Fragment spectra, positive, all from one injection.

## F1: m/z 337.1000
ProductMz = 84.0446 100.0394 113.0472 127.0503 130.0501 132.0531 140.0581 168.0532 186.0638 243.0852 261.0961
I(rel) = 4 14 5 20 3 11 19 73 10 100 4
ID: Fragments with one fitting formula: 127.0503 C5H7N2O2+, 100.0394 C4H6NO2+. RT 0.9 min.

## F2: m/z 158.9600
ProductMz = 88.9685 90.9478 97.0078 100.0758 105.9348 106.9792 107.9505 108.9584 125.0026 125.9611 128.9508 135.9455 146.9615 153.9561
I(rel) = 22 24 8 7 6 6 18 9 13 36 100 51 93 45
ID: Likely inorganic or metal-containing ion. Estimated probability 0.80. RT 1.1 min.

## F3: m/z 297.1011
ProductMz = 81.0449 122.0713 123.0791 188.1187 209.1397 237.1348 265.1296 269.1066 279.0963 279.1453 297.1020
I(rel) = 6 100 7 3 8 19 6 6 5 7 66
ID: Ion formula probably C12H17N4O3S+. This scan alone may not settle the call. Estimated probability 0.73. RT 1.0 min.

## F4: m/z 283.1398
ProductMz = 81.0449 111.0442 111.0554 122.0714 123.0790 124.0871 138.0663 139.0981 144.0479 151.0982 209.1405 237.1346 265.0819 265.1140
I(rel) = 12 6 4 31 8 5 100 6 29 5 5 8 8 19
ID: Ion formula probably C12H19N4O4+. Estimated probability 0.71. RT 1.0 min.

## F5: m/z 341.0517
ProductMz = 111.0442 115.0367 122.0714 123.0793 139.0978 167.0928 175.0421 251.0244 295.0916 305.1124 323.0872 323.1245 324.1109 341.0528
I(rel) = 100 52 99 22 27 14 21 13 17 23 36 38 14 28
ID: Tentatively O=S(=O)(O)CC1OC(OCC(O)CO)C(O)C(O)C1O or a related isomer (C9H18O10S, [M+Na]+). RT 0.6 min.

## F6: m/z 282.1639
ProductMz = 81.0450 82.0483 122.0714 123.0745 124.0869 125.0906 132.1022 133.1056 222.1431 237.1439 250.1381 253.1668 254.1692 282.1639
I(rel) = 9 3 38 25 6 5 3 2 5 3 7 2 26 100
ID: Losses from the precursor: CO to 254.1692, CH4O to 250.1381, C2H4O2 to 222.1431. Fragments with one fitting formula: 124.0869 C6H10N3+, 122.0714 C6H8N3+, 81.0450 C4H5N2+. RT 1.6 min.

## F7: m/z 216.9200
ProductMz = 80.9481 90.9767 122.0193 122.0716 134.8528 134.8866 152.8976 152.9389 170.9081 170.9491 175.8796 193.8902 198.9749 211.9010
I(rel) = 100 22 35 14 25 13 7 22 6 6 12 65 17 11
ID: Likely inorganic or metal-containing ion. This scan alone may not settle the call. Estimated probability 0.78. RT 0.6 min.

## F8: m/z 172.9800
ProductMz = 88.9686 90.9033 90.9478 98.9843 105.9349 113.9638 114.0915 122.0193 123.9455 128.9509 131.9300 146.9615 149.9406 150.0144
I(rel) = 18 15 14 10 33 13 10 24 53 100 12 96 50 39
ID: Likely inorganic or metal-containing ion. Estimated probability 0.80. RT 0.7 min.

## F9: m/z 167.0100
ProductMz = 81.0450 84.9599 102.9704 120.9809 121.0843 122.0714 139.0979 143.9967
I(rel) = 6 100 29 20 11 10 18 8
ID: Probably not a sample metabolite as such: calcium adduct ion, CaC3H8N2O2Na+. Estimated probability 0.86. RT 0.8 min.

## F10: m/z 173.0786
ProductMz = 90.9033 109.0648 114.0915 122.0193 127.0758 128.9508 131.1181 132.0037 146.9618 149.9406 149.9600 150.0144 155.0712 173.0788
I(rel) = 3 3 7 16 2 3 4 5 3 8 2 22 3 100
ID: Ion formula probably C6H14NaO4+. This scan alone may not settle the call. RT 1.1 min.

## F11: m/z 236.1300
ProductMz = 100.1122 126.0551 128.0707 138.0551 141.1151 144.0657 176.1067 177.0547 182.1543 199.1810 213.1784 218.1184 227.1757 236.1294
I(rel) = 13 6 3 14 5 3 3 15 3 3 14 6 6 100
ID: Losses from the precursor: H2O to 218.1184. Fragments with one fitting formula: 144.0657 C6H10NO3+, 138.0551 C7H8NO2+, 128.0707 C6H10NO2+, 126.0551 C6H8NO2+, 100.1122 C6H14N+. RT 0.7 min.

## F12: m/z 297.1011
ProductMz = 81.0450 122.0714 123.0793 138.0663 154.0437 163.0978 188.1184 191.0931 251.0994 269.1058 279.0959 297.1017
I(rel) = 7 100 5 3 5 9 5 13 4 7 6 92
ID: Likely formula C12H16N4O3S ([M+H]+, ion C12H17N4O3S+). Estimated probability 0.73. RT 1.4 min.

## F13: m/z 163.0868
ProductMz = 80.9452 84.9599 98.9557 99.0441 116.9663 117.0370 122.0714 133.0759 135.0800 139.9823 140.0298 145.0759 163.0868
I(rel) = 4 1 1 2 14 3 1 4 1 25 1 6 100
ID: Losses from the precursor: H2O to 145.0759, CH2O to 133.0759. Ion formula probably C9H11N2O+. RT 1.2 min.

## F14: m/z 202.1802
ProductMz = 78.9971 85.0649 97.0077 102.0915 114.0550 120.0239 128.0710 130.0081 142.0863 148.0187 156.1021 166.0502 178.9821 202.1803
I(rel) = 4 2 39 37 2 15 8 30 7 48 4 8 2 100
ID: The ion is C11H24NO2+. RT 0.9 min.

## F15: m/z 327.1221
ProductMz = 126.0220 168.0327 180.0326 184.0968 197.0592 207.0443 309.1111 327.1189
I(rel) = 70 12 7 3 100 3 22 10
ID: Losses from the precursor: H2O to 309.1111. Likely CC(C)(CO)C(O)C(=O)NCCC(=O)NCCS(=O)(=O)O (C11H22N2O7S, [M+H]+). Estimated probability 0.79. RT 1.0 min.
Chance of each structure for C11H22N2O7S [M+H]+: 79% CC(C)(CO)C(O)C(=O)NCCC(=O)NCCS(=O)(=O)O; 21% none of these

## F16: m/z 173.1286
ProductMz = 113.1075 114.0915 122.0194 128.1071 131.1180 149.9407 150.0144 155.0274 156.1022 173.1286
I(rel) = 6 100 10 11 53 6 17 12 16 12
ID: Losses from the precursor: NH3 to 156.1022, C2H2O to 131.1180, CH3NO to 128.1071. Likely N-(4-acetamidobutyl)acetamide, CC(=O)NCCCCNC(C)=O (C8H16N2O2, [M+H]+). Estimated probability 0.71. RT 1.3 min.
Chance of each structure for C8H16N2O2 [M+H]+: 71% N-(4-acetamidobutyl)acetamide, CC(=O)NCCCCNC(C)=O; 29% none of these

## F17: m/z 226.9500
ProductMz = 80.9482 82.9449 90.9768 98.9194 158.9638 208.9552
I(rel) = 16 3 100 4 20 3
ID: Probably not a sample metabolite as such: salt cluster ion, C3H3O6Na4+. Estimated probability 0.97. RT 0.6 min.

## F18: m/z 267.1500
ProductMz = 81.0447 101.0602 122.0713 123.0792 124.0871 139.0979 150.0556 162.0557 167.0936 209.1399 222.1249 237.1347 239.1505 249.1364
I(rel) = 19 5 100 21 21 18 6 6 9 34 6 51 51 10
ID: Fragments with one fitting formula: 81.0447 C4H5N2+. RT 1.0 min.

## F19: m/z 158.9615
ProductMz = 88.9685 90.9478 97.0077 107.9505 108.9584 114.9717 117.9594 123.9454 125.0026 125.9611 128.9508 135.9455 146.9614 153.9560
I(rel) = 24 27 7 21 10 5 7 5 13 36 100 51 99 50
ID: Likely inorganic or metal-containing ion. Estimated probability 0.80. RT 0.5 min.

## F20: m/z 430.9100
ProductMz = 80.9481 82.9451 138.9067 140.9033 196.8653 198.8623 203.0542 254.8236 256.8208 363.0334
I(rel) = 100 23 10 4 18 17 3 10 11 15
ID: Likely inorganic or metal-containing ion. Estimated probability 0.80. RT 0.6 min.

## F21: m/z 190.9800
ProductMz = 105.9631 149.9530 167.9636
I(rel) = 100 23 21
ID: Likely inorganic or metal-containing ion. Estimated probability 0.80. RT 0.6 min.

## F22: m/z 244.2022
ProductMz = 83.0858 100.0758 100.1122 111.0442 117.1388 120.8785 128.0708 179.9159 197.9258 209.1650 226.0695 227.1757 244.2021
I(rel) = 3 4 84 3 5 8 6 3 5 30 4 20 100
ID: Losses from the precursor: NH3 to 227.1757, H2O + NH3 to 209.1650. Tentatively N'-(6-aminohexyl)hexanediamide, NCCCCCCNC(=O)CCCCC(N)=O (C12H25N3O2, [M+H]+). Estimated probability 0.51. RT 0.7 min.
Chance of each structure for C12H25N3O2 [M+H]+: 51% N'-(6-aminohexyl)hexanediamide, NCCCCCCNC(=O)CCCCC(N)=O; 49% none of these

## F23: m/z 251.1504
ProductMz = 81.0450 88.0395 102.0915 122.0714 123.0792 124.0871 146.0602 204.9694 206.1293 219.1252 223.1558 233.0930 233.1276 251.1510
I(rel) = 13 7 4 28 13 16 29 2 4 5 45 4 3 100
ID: Losses from the precursor: CO to 223.1558, CH4O to 219.1252. Likely formula C12H18N4O2 ([M+H]+, ion C12H19N4O2+). Estimated probability 0.74. RT 0.7 min.
Chance of each structure for C12H18N4O2 [M+H]+: 19% CC(=CCCO)N(C=O)Cc1cnc(C)nc1N; 6% CCC(=O)C(C)N(C=O)Cc1cnc(C)nc1N (in silico); 75% none of these

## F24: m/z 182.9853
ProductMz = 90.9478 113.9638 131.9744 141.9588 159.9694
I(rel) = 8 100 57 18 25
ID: Likely inorganic or metal-containing ion. Estimated probability 0.80. RT 0.5 min.

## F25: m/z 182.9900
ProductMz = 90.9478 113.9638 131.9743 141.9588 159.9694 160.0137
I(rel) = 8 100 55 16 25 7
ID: Likely inorganic or metal-containing ion. Estimated probability 0.80. RT 0.8 min.

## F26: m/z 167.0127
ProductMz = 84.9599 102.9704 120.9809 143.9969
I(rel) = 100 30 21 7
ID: Likely inorganic or metal-containing ion. Estimated probability 0.80. RT 0.6 min.

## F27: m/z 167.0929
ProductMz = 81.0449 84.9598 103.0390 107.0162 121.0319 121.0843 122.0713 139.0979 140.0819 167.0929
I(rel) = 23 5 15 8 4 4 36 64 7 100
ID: Losses from the precursor: HCN to 140.0819, CO to 139.0979, CH3NO to 122.0713. Tentatively 4-amino-5-formamidomethyl-2-methylpyrimidine, Cc1ncc(CNC=O)c(N)n1 (C7H10N4O, [M+H]+). Estimated probability 0.64. RT 0.8 min.
Chance of each structure for C7H10N4O [M+H]+: 64% 4-amino-5-formamidomethyl-2-methylpyrimidine, Cc1ncc(CNC=O)c(N)n1; 36% none of these

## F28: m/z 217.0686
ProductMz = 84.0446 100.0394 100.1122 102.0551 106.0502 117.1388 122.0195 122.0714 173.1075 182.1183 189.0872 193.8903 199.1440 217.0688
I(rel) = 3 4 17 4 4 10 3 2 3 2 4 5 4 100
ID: The ion is C7H14NaO6+. This scan alone may not settle the call. RT 0.6 min.

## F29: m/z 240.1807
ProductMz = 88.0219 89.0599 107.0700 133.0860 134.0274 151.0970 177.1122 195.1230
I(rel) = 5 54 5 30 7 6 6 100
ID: Losses from the precursor: C2H7N to 195.1230. Likely 3,6,9,12-Tetraoxatetradecan-1-ol, CCOCCOCCOCCOCCO (C10H22O5, [M+NH4]+). Estimated probability 0.72. RT 1.5 min.
Chance of each structure for C10H22O5 [M+NH4]+: 72% 3,6,9,12-Tetraoxatetradecan-1-ol, CCOCCOCCOCCOCCO; 28% none of these

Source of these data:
Organism: Pseudo-nitzschia subpacifica
Instrument: Q-Exactive
Preparation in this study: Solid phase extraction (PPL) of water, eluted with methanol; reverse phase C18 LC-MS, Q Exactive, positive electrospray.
Extract: unfiltered
Material: culture dissolved organic matter
Title: Pseudonitzschia Metabolomes
Repository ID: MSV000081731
